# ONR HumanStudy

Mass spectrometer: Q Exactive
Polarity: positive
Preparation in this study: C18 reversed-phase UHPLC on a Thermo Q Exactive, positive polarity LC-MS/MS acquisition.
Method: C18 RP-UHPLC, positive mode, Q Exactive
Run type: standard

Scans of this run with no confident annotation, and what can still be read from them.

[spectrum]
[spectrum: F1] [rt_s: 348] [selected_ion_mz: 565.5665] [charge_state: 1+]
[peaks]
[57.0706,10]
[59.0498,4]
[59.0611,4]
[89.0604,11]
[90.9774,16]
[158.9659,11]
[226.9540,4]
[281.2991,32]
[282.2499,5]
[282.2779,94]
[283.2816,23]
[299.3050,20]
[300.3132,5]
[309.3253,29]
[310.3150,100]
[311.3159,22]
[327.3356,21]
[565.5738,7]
Ion formula C36H73N2O2+; adduct and structure open.

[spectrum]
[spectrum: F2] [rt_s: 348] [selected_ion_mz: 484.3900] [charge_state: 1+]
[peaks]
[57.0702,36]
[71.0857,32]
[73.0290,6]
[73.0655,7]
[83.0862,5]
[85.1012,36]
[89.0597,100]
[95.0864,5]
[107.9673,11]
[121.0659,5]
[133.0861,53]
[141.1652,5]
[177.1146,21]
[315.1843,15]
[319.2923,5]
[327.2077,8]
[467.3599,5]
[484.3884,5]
No confident formula. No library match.

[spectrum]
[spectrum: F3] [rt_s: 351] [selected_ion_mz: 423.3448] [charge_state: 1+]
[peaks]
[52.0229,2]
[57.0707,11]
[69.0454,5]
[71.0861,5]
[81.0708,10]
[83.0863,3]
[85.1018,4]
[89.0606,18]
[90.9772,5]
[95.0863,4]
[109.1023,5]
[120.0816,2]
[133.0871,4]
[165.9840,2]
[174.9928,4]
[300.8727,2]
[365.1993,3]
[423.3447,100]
No confident formula. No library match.

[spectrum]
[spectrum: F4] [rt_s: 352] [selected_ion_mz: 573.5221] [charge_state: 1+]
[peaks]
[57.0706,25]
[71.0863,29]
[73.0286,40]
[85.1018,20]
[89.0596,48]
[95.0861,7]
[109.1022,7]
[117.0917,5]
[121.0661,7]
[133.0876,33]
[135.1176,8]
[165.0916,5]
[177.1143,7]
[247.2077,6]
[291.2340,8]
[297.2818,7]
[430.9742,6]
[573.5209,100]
No confident formula. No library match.

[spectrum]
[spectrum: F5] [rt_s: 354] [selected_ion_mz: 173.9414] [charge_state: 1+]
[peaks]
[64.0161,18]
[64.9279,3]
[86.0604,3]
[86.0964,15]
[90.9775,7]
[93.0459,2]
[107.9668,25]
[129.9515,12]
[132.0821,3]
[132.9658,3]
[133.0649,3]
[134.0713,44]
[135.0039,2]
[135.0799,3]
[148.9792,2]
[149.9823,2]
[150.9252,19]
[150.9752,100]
Mass differences fit CO2 to 129.9515. No confident formula. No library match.

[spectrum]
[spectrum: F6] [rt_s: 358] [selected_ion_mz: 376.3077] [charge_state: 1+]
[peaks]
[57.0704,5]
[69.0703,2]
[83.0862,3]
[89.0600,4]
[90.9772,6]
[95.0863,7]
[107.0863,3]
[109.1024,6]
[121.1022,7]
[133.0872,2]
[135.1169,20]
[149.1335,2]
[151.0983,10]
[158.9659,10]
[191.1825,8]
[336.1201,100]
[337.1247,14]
No confident formula. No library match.

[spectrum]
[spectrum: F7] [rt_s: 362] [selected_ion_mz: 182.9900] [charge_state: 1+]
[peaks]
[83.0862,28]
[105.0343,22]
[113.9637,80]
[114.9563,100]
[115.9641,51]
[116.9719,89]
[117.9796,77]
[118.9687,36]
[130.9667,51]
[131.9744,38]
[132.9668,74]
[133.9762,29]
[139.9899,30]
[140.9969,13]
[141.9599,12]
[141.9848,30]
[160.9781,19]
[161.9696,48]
Reads as inorganic or metal-containing ion.

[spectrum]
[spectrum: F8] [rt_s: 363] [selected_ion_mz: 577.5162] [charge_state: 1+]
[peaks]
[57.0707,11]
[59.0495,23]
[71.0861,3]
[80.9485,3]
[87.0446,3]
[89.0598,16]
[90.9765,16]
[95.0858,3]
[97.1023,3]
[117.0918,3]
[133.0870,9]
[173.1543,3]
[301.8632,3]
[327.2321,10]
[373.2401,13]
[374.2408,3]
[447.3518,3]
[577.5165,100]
No confident formula. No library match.

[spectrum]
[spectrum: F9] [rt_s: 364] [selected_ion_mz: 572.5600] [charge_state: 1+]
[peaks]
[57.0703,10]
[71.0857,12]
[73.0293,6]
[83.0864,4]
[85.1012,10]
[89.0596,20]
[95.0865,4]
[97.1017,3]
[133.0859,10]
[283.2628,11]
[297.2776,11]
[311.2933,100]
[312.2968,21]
Ion formula probably C35H74NO4+.
Ranked candidates for C35H70O4 [M+NH4]+: 2-(2-tridecoxyethoxy)ethyl octadecanoate, CCCCCCCCCCCCCCCCCC(=O)OCCOCCOCCCCCCCCCCCCC (0.14) | not listed (0.86)
Peaks: 311.2933 C20H39O2+ | 297.2776 C19H37O2+ | 283.2628 C18H35O2+ | 95.0865 C7H11+ | 85.1012 C6H13+ | 83.0864 C6H11+ | 73.0293 C3H5O2+ | 71.0857 C5H11+ | 57.0703 C4H9+

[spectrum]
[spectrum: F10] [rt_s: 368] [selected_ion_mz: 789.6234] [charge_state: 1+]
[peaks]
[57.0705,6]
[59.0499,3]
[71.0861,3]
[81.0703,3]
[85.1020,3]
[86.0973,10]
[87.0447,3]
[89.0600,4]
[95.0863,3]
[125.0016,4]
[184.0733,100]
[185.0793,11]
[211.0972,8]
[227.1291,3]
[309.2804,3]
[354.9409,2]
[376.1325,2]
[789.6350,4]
No confident formula. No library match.

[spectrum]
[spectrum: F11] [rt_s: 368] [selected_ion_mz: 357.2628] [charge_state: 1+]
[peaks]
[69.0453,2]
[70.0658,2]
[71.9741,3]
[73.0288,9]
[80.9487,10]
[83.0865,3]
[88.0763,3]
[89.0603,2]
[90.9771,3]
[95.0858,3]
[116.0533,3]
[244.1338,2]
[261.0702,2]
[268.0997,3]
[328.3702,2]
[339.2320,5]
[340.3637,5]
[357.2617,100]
No confident formula. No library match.

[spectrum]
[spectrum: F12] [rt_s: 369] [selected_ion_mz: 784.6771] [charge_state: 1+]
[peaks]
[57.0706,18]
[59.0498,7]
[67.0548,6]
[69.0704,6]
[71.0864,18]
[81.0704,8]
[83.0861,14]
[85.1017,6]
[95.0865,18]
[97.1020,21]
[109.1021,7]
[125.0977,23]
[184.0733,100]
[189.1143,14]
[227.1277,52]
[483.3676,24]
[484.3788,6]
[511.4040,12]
No confident formula. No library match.

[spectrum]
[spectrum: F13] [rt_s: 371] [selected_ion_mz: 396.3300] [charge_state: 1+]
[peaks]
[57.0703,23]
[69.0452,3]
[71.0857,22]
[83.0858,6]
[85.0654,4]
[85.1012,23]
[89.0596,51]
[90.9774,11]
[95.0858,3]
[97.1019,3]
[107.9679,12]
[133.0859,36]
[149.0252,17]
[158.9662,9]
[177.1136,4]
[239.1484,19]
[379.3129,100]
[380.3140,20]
Ion formula C20H46NO6+; adduct and structure open. Class: Organooxygen compounds.
Peaks: 239.1484 C10H23O6+ (loss of C10H23N) | 133.0859 C6H13O3+ | 89.0596 C4H9O2+ | 85.1012 C6H13+ | 83.0858 C6H11+ | 71.0857 C5H11+ | 57.0703 C4H9+

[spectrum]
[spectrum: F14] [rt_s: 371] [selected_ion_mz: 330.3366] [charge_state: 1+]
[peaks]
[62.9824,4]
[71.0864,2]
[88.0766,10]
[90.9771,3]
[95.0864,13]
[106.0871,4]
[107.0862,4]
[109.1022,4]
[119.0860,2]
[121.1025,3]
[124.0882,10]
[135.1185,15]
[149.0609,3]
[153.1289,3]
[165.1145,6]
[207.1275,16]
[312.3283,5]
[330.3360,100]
Ion formula probably C20H44NO2+.

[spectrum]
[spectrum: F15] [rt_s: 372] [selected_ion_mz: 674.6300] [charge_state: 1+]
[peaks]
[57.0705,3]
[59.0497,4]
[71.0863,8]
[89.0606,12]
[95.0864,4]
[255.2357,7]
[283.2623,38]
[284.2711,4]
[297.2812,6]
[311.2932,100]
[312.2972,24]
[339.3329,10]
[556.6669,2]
Candidate ion formulas, none certain: C40H84NO6+ 0.47. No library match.

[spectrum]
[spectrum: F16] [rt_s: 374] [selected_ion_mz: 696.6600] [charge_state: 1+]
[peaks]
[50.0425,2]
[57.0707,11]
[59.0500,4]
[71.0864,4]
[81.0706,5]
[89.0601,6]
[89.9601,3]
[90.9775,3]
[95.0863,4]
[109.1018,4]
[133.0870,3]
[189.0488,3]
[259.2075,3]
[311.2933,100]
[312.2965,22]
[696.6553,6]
Candidate ion formulas, none certain: C47H86NO2+ 0.47. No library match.

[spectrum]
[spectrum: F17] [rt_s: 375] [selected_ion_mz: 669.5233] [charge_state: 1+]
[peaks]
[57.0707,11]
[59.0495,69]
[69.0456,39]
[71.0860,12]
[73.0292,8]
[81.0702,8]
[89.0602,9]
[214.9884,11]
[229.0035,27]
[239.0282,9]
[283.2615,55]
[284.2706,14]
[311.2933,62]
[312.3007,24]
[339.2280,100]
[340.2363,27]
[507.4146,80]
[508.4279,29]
No confident formula. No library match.

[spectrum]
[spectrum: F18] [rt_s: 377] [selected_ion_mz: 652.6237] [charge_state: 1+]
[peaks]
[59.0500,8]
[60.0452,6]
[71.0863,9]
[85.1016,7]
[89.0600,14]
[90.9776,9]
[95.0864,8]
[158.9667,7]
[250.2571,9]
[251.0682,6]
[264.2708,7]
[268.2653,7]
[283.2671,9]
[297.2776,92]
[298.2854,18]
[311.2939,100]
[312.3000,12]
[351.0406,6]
Ion formula probably C41H82NO4+.
Peaks: 311.2939 C20H39O2+ | 297.2776 C19H37O2+ | 268.2653 C17H34NO+ | 95.0864 C7H11+ | 85.1016 C6H13+ | 71.0863 C5H11+ | 59.0500 C3H7O+

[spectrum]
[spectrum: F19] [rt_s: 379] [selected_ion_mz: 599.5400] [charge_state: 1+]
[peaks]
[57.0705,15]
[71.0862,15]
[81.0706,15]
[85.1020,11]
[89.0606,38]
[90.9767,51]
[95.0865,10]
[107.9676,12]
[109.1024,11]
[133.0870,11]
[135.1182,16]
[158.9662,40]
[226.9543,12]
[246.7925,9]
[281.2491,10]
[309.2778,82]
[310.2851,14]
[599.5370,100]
No confident formula. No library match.

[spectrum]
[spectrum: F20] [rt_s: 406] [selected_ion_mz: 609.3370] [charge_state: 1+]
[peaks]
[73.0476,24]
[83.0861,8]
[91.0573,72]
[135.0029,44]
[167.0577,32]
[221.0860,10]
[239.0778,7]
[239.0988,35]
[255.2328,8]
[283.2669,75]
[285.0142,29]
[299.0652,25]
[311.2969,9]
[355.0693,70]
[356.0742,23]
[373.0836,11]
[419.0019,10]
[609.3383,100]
Reads as siloxane background ion. A better scan would help confirm this.

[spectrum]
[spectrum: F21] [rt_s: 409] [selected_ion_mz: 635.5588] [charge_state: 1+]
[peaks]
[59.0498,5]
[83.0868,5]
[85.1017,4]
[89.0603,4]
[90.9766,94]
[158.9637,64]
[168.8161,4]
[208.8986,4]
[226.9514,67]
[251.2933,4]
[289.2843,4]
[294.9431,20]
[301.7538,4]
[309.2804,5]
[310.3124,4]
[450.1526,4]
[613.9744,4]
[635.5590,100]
Reads as inorganic or metal-containing ion.

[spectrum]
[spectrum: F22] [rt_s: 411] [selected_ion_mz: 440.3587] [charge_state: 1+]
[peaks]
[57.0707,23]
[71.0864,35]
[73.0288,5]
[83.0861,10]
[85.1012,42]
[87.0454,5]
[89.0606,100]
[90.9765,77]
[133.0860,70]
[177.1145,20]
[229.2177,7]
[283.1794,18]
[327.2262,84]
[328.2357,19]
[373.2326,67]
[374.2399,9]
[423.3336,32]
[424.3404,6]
Likely formula C22H46O7 ([M+NH4]+, ion C22H50NO7+). Class: Organooxygen compounds.
Ranked candidates for C22H46O7 [M+NH4]+: CCCCCCCCCCOCCOCCOCCOCCOCCOCCO (0.30) | CC(C)CCCCCCCOCCOCCOCCOCCOCCOCCO (0.04) | not listed (0.66)
Peaks: 423.3336 C22H47O7+ (loss of NH3) | 229.2177 C14H29O2+ | 177.1145 C11H15NO+• | 133.0860 C6H13O3+ | 89.0606 C4H9O2+ | 85.1012 C6H13+ | 83.0861 C6H11+ | 73.0288 C3H5O2+ | 71.0864 C5H11+ | 57.0707 C4H9+

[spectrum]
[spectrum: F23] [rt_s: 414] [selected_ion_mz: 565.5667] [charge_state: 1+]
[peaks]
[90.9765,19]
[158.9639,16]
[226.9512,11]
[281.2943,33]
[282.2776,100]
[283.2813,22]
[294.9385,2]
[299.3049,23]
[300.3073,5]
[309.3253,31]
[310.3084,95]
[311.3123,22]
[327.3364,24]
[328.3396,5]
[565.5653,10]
[M+H]+ of C36H72N2O2; probably N-[2-(hexadecanoylamino)ethyl]octadecanamide, CCCCCCCCCCCCCCCCCC(=O)NCCNC(=O)CCCCCCCCCCCCCCC or a near isomer. Class: Fatty Acyls.
Ranked candidates for C36H72N2O2 [M+H]+: N-[2-(hexadecanoylamino)ethyl]octadecanamide, CCCCCCCCCCCCCCCCCC(=O)NCCNC(=O)CCCCCCCCCCCCCCC (0.73) | not listed (0.27)
Peaks: 565.5653 C36H73N2O2+ (precursor) | 327.3364 C20H43N2O+ | 310.3084 C20H40NO+ | 309.3253 C20H41N2+ | 299.3049 C18H39N2O+ | 282.2776 C18H36NO+ | 281.2943 C18H37N2+

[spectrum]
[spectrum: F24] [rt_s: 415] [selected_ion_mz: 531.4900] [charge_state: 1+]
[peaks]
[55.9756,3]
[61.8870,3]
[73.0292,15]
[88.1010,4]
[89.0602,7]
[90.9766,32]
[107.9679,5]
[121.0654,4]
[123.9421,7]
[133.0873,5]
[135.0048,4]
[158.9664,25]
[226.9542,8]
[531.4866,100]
No confident formula. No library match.

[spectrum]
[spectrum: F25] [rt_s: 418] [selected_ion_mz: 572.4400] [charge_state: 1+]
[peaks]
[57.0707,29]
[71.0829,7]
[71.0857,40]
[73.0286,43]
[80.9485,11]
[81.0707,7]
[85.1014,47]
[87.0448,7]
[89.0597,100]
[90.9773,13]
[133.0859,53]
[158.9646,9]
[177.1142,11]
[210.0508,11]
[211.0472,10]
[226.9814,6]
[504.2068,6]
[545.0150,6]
No confident formula. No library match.
